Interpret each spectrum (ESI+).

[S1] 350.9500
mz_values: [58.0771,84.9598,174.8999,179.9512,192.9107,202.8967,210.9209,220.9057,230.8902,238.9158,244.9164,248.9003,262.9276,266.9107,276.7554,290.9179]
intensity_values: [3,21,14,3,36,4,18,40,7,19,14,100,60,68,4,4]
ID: Likely inorganic or metal-containing ion. Confidence 0.80. RT = 12.4 min

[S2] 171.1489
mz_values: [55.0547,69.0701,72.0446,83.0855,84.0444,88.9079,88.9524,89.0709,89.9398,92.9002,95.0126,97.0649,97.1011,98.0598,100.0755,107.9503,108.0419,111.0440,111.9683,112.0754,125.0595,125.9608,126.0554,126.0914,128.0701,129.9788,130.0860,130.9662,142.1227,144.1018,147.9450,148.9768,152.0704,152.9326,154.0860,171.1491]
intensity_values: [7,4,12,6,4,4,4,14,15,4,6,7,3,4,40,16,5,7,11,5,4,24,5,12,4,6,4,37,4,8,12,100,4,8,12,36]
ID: Ion formula probably C9H19N2O+. A better scan would help confirm this. Much of the strong signal is not assigned to this ion. RT = 12.4 min

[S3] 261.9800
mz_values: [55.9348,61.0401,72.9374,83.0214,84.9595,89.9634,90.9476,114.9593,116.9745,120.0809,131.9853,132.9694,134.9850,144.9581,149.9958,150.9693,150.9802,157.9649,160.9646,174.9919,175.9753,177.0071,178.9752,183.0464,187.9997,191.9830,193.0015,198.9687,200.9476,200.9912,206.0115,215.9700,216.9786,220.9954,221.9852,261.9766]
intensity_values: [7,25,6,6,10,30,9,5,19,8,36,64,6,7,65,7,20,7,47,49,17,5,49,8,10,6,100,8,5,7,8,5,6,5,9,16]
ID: Likely inorganic or metal-containing ion. Confidence 0.80. RT = 12.4 min

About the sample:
Source: Homo sapiens
MS platform: Q Exactive
Preparation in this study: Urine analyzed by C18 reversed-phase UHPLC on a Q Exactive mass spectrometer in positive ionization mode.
Material: urine
Clinical group: healthy
Method: C18 RP-UHPLC positive mode, Q Exactive
Dataset: SEED Grants - - Urine
Tags: GNPS, Urine, SEED Grants, Metabolomics
Accession: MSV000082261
